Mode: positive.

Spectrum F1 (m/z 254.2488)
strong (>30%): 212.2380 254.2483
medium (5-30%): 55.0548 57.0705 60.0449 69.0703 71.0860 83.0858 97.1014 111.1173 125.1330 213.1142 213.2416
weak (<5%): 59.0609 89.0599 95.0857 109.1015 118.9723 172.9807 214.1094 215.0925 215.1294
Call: Likely formula C16H31NO ([M+H]+, ion C16H32NO+). RT 6.4 min.
Peak formulas, by exact mass: m/z 55.0548 C4H7+ | m/z 57.0705 C4H9+ | m/z 60.0449 C2H6NO+ | m/z 69.0703 C5H9+ | m/z 71.0860 C5H11+ | m/z 83.0858 C6H11+ | m/z 95.0857 C7H11+ | m/z 97.1014 C7H13+ | m/z 109.1015 C8H13+ | m/z 111.1173 C8H15+ | m/z 125.1330 C9H17+ | m/z 212.2380 C14H30N+ loss of C2H2O | m/z 254.2483 C16H32NO+ (precursor)

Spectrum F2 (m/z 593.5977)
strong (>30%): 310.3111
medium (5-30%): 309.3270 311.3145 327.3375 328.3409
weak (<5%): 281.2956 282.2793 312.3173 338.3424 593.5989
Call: Likely CCCCCCCCCCCCCCCCCC(=O)NCCNC(=O)CCCCCCCCCCCCCCCCC or a close isomer (C38H76N2O2, [M+H]+). Class: Fatty Acyls. RT 6.4 min.
Peak formulas, by exact mass: m/z 309.3270 C20H41N2+ | m/z 310.3111 C20H40NO+ | m/z 327.3375 C20H43N2O+ | m/z 593.5989 C38H77N2O2+ (precursor)
Possible structures for C38H76N2O2 [M+H]+ (probability): 0.75 CCCCCCCCCCCCCCCCCC(=O)NCCNC(=O)CCCCCCCCCCCCCCCCC | 0.25 something else

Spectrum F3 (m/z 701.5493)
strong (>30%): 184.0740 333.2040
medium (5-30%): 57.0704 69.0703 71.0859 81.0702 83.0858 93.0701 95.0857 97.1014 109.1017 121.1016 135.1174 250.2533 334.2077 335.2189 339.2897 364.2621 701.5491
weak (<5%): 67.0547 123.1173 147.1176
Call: Low-mass fragments fit 135.1174 C10H15+, 121.1016 C9H13+, 109.1017 C8H13+, 97.1014 C7H13+, 95.0857 C7H11+, 93.0701 C7H9+, 83.0858 C6H11+, 81.0702 C6H9+, 71.0859 C5H11+, 69.0703 C5H9+, 57.0704 C4H9+. RT 6.3 min.

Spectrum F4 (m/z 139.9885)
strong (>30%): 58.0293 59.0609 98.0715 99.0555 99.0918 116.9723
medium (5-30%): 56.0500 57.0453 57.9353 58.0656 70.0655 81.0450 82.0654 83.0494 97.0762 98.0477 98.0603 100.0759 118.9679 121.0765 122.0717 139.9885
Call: Not annotated. RT 6.2 min.

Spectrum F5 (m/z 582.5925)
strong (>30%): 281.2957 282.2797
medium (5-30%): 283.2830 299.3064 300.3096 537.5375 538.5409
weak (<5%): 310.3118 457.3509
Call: Likely N-[2-(hexadecanoylamino)ethyl]octadecanamide, CCCCCCCCCCCCCCCCCC(=O)NCCNC(=O)CCCCCCCCCCCCCCC or a close isomer (C36H72N2O2, [M+NH4]+). RT 6.3 min.
Peak formulas, by exact mass: m/z 281.2957 C18H37N2+ | m/z 282.2797 C18H36NO+ | m/z 299.3064 C18H39N2O+ | m/z 537.5375 C34H69N2O2+ loss of C2H7N
Possible structures for C36H72N2O2 [M+NH4]+ (probability): 0.72 N-[2-(hexadecanoylamino)ethyl]octadecanamide, CCCCCCCCCCCCCCCCCC(=O)NCCNC(=O)CCCCCCCCCCCCCCC | 0.28 something else

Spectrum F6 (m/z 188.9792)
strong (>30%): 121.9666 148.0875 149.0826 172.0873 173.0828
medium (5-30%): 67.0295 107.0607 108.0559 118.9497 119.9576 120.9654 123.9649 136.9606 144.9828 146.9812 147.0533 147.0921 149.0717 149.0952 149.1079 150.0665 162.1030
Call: Unknown. RT 6.3 min.

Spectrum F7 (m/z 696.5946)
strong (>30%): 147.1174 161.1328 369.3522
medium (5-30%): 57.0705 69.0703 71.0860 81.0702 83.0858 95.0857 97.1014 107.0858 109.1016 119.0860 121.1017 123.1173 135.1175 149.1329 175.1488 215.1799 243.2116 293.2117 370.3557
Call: Likely formula C45H74O4 ([M+NH4]+, ion C45H78NO4+). Class: Steroids and steroid derivatives. RT 6.2 min.
Peak formulas, by exact mass: m/z 57.0705 C4H9+ | m/z 69.0703 C5H9+ | m/z 71.0860 C5H11+ | m/z 81.0702 C6H9+ | m/z 83.0858 C6H11+ | m/z 95.0857 C7H11+ | m/z 97.1014 C7H13+ | m/z 107.0858 C8H11+ | m/z 109.1016 C8H13+ | m/z 119.0860 C9H11+ | m/z 121.1017 C9H13+ | m/z 123.1173 C9H15+ | m/z 135.1175 C10H15+ | m/z 147.1174 C11H15+ | m/z 149.1329 C11H17+ | m/z 161.1328 C12H17+ | m/z 175.1488 C13H19+ | m/z 215.1799 C16H23+ | m/z 243.2116 C18H27+ | m/z 293.2117 C18H29O3+ | m/z 369.3522 C27H45+

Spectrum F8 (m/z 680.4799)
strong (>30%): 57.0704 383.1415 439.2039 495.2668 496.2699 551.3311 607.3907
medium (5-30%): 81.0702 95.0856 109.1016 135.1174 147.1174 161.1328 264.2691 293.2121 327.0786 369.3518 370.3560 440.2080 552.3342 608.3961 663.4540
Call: Tentatively Tris(2,4-di-tert-butylphenyl)phosphate, CC(C)(C)c1ccc(OP(=O)(Oc2ccc(C(C)(C)C)cc2C(C)(C)C)Oc2ccc(C(C)(C)C)cc2C(C)(C)C)c(C(C)(C)C)c1 (C42H63O4P, [M+NH4]+). Class: Organic phosphoric acids and derivatives. RT 6.4 min.
Peak formulas, by exact mass: m/z 57.0704 C4H9+ | m/z 81.0702 C6H9+ | m/z 95.0856 C7H11+ | m/z 109.1016 C8H13+ | m/z 135.1174 C10H15+ | m/z 147.1174 C11H15+ | m/z 161.1328 C12H17+ | m/z 264.2691 C18H34N+ | m/z 327.0786 C18H16O4P+ | m/z 369.3518 C27H45+ | m/z 383.1415 C22H24O4P+ | m/z 439.2039 C26H32O4P+ | m/z 495.2668 C30H40O4P+ | m/z 551.3311 C34H48O4P+ | m/z 607.3907 C38H56O4P+ loss of C4H11N | m/z 663.4540 C42H64O4P+ loss of NH3
Possible structures for C42H63O4P [M+NH4]+ (probability): 0.58 Tris(2,4-di-tert-butylphenyl)phosphate, CC(C)(C)c1ccc(OP(=O)(Oc2ccc(C(C)(C)C)cc2C(C)(C)C)Oc2ccc(C(C)(C)C)cc2C(C)(C)C)c(C(C)(C)C)c1 | 0.06 tris(3,5-ditert-butylphenyl) phosphate, CC(C)(C)c1cc(OP(=O)(Oc2cc(C(C)(C)C)cc(C(C)(C)C)c2)Oc2cc(C(C)(C)C)cc(C(C)(C)C)c2)cc(C(C)(C)C)c1 | 0.36 something else

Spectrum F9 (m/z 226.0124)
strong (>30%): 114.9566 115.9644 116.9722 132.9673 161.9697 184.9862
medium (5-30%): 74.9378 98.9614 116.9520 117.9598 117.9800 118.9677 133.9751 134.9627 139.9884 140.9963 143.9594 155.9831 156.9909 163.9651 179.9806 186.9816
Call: Likely inorganic or metal-containing ion. RT 6.2 min.

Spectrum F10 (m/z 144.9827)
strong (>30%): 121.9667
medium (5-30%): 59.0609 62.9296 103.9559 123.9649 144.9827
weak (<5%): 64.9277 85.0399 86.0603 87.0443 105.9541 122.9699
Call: Likely inorganic or metal-containing ion. RT 6.4 min.

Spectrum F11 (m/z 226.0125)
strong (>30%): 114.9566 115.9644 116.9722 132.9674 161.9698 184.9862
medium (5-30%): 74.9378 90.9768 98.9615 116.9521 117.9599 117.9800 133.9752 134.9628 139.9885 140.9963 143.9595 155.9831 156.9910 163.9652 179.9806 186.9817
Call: Likely inorganic or metal-containing ion. RT 6.4 min.

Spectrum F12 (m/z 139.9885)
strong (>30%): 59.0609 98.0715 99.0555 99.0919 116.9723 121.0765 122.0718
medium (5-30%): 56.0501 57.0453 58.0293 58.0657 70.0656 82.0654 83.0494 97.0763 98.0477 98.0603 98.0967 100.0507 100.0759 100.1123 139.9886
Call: No confident match or formula. RT 6.4 min.

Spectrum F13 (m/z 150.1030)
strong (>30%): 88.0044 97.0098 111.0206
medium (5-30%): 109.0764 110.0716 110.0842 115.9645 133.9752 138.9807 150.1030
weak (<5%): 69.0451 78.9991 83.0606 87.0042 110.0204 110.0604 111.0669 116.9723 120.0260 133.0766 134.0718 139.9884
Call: Best ion formula, uncertain: C8H12N3+. Possibly formed in the source. Much of the strong signal is not assigned to this ion. RT 6.4 min.

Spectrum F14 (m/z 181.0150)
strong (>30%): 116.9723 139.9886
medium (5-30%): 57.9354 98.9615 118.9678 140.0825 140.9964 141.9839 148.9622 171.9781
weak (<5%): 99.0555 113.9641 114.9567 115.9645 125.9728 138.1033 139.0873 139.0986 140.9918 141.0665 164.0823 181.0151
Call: Likely inorganic or metal-containing ion. RT 6.4 min.

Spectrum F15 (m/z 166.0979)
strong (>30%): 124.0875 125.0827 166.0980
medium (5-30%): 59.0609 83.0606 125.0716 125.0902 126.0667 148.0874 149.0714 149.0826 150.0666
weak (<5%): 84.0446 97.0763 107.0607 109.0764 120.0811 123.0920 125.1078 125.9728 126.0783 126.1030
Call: Likely formula C8H11N3O ([M+H]+, ion C8H12N3O+). RT 6.3 min.
Peak formulas, by exact mass: m/z 59.0609 C2H7N2+ | m/z 83.0606 C4H7N2+ loss of C4H5NO | m/z 107.0607 C6H7N2+ loss of C2H5NO | m/z 124.0875 C6H10N3+ loss of C2H2O | m/z 125.0716 C6H9N2O+ loss of C2H3N | m/z 126.0667 C5H8N3O+ loss of C3H4 | m/z 148.0874 C8H10N3+ loss of H2O | m/z 149.0714 C8H9N2O+ loss of NH3 | m/z 150.0666 C7H8N3O+ loss of CH4 | m/z 166.0980 C8H12N3O+ (precursor)
Possible structures for C8H11N3O [M+H]+ (probability): 0.09 N-(2,5-dimethylpyrimidin-4-yl)acetamide, CC(=O)Nc1nc(C)ncc1C (in silico) | 0.04 CC(=O)Nc1cnc(C)nc1C (in silico) | 0.04 CC(=O)Nc1nc(C)cnc1C (in silico) | 0.83 something else

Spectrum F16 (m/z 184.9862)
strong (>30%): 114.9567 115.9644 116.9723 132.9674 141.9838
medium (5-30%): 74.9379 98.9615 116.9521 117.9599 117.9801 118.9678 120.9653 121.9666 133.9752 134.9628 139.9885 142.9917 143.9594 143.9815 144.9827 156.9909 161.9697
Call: Likely inorganic or metal-containing ion. RT 6.2 min.

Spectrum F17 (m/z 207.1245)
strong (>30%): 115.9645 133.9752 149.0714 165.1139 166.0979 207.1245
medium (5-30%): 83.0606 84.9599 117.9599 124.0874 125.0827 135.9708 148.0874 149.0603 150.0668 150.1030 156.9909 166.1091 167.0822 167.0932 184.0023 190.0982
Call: Best ion formula, uncertain: C10H15N4O+. This scan alone may not settle the call. RT 6.2 min.
Peak formulas, by exact mass: m/z 83.0606 C4H7N2+ | m/z 124.0874 C6H10N3+ loss of C4H5NO | m/z 125.0827 C5H9N4+ loss of C5H6O | m/z 148.0874 C8H10N3+ loss of C2H5NO | m/z 149.0714 C8H9N2O+ loss of C2H6N2 | m/z 150.0668 C7H8N3O+ loss of C3H7N | m/z 150.1030 C8H12N3+ loss of C2H3NO | m/z 165.1139 C8H13N4+ loss of C2H2O | m/z 166.0979 C8H12N3O+ loss of C2H3N | m/z 167.0932 C7H11N4O+ loss of C3H4 | m/z 190.0982 C10H12N3O+ loss of NH3 | m/z 207.1245 C10H15N4O+ (precursor)

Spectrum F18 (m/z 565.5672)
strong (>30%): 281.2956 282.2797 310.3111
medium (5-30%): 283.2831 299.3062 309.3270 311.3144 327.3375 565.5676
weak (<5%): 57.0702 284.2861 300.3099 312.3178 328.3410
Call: Likely N-[2-(hexadecanoylamino)ethyl]octadecanamide, CCCCCCCCCCCCCCCCCC(=O)NCCNC(=O)CCCCCCCCCCCCCCC or a close isomer (C36H72N2O2, [M+H]+). Class: Fatty Acyls. RT 6.3 min.
Peak formulas, by exact mass: m/z 281.2956 C18H37N2+ | m/z 282.2797 C18H36NO+ | m/z 299.3062 C18H39N2O+ | m/z 309.3270 C20H41N2+ | m/z 310.3111 C20H40NO+ | m/z 327.3375 C20H43N2O+ | m/z 565.5676 C36H73N2O2+ (precursor)
Possible structures for C36H72N2O2 [M+H]+ (probability): 0.73 N-[2-(hexadecanoylamino)ethyl]octadecanamide, CCCCCCCCCCCCCCCCCC(=O)NCCNC(=O)CCCCCCCCCCCCCCC | 0.27 something else

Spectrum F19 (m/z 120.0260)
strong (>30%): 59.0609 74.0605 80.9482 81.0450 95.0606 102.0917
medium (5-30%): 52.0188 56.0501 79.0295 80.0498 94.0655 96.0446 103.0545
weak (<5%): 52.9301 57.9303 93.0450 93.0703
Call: Unassigned. RT 6.3 min.

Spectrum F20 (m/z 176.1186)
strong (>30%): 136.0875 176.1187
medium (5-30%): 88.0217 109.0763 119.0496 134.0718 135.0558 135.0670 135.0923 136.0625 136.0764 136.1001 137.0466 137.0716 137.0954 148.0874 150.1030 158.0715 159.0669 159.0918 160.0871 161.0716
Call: Best ion formula, uncertain: C10H14N3+. RT 6.2 min.
Peak formulas, by exact mass: m/z 109.0763 C6H9N2+ loss of C4H5N | m/z 134.0718 C7H8N3+ loss of C3H6 | m/z 135.0923 C8H11N2+ loss of C2H3N | m/z 136.0875 C7H10N3+ loss of C3H4 | m/z 136.1001 C8H12N2+• | m/z 137.0954 C7H11N3+• | m/z 148.0874 C8H10N3+ loss of C2H4 | m/z 150.1030 C8H12N3+ loss of C2H2 | m/z 159.0918 C10H11N2+ loss of NH3 | m/z 160.0871 C9H10N3+ loss of CH4 | m/z 176.1187 C10H14N3+ (precursor)

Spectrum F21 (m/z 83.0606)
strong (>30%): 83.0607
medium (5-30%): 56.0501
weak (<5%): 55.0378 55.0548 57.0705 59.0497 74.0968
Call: Tentatively Fomepizole, Cc1cn[nH]c1 (C4H6N2, [M+H]+). Class: Azoles. This scan alone may not settle the call. RT 6.4 min.
Peak formulas, by exact mass: m/z 56.0501 C3H6N+ loss of HCN | m/z 83.0607 C4H7N2+ (precursor)
Possible structures for C4H6N2 [M+H]+ (probability): 0.51 Fomepizole, Cc1cn[nH]c1 | 0.08 4-methylimidazole, Cc1cnc[nH]1 | 0.41 something else

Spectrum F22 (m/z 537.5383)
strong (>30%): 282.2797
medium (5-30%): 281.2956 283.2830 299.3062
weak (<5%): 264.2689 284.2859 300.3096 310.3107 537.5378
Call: Tentatively N-[2-(hexadecanoylamino)ethyl]hexadecanamide, CCCCCCCCCCCCCCCC(=O)NCCNC(=O)CCCCCCCCCCCCCCC or a related isomer (C34H68N2O2, [M+H]+). Class: Fatty Acyls. RT 6.3 min.
Peak formulas, by exact mass: m/z 281.2956 C18H37N2+ | m/z 282.2797 C18H36NO+ | m/z 299.3062 C18H39N2O+ | m/z 537.5378 C34H69N2O2+ (precursor)
Possible structures for C34H68N2O2 [M+H]+ (probability): 0.68 N-[2-(hexadecanoylamino)ethyl]hexadecanamide, CCCCCCCCCCCCCCCC(=O)NCCNC(=O)CCCCCCCCCCCCCCC | 0.32 something else

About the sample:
Organism or sample type: Mus musculus
Instrument: Q Exactive
Study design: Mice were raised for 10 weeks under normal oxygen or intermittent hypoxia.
Run details: material: pulmonary artery
Dataset: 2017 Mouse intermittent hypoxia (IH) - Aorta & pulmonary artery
